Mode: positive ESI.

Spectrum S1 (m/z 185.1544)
{95.0849, 100} = C7H11+ (loss of C4H10O2), {113.0963, 65} = C7H13O+ (loss of C4H8O), {141.1274, 59} = C9H17O+ (loss of C2H4O), {85.1015, 32} = C6H13+, {114.1028, 28}, {139.1116, 27} = C9H15O+ (loss of C2H6O), {81.0693, 27} = C6H9+, {143.1078, 26} = C8H15O2+ (loss of C3H6), {97.1004, 25} = C7H13+ (loss of C4H8O2), {93.0713, 24}, {121.1007, 23} = C9H13+ (loss of C2H8O2), {105.0370, 16}, {107.0862, 15} = C8H11+ (loss of C3H10O2), {111.1161, 13} = C8H15+ (loss of C3H6O2), {142.1321, 12}, {174.0779, 12}, {104.9968, 11}, {158.1562, 11}, {173.0249, 11}, {100.9896, 10}, {168.0889, 10}, {138.0601, 10}, {166.0918, 10}, {169.0838, 10}, {114.9554, 9}, {147.0668, 8}, {123.1147, 8}, {85.0634, 8}
What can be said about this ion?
C11H21O2+; most likely C11H20O2 as [M+H]+. No structure assigned. (p = 0.79). Eluted at 3.8 min.

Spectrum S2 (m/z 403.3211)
{385.3115, 100} = C26H41O2+ (loss of H2O), {386.3145, 21}, {145.1023, 21} = C11H13+, {367.3019, 18} = C26H39O+ (loss of 2 H2O), {239.1811, 16}, {119.0850, 16} = C9H11+, {133.1005, 14} = C10H13+, {95.0856, 14} = C7H11+, {349.2928, 13}, {187.1471, 12}, {253.1971, 11}, {403.3184, 11} = precursor, {123.1173, 9} = C9H15+, {213.1672, 9}, {111.0787, 9}, {147.1172, 9} = C11H15+, {227.1742, 8}, {257.1896, 8} = C18H25O+, {109.1008, 8} = C8H13+, {107.0826, 8}, {119.0492, 8} = C8H7O+, {161.1335, 7} = C12H17+, {401.2334, 7}, {254.2030, 7}, {215.1815, 7}, {350.2931, 7}, {157.0995, 7}, {93.0682, 6}
Identity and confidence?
Tentatively CC(CCC(O)CCO)C1CCC2C3C(O)CC4CC(O)CCC4(C)C3CC(O)C12C or a related isomer (C26H46O5, [M+H-2H2O]+). Likely class: Steroids and steroid derivatives. (p = 0.62). Eluted at 3.8 min.

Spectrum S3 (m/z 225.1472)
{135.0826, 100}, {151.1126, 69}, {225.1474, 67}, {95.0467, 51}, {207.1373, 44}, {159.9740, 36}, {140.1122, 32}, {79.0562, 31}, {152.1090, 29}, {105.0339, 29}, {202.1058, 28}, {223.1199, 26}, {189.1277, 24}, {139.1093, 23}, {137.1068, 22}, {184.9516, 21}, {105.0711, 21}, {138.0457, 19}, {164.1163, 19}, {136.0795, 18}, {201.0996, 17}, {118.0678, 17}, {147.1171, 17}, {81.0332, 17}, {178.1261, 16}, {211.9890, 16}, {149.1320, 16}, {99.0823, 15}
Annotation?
Mass differences fit H2O to 207.1373. Low-mass fragments fit 151.1126 C10H15O+, 149.1320 C11H17+, 147.1171 C11H15+. No confident formula. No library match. Eluted at 3.8 min.

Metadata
Organism: Homo sapiens
Mass spectrometer: maXis
Study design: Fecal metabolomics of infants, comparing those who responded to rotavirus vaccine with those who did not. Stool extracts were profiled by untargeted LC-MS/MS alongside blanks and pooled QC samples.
Clinical group: rotavirus vaccine responder
Material: stool
Treatment: antibiotic use: <1 week
Extract: 90% ethanol
Cesarean delivery: No
Data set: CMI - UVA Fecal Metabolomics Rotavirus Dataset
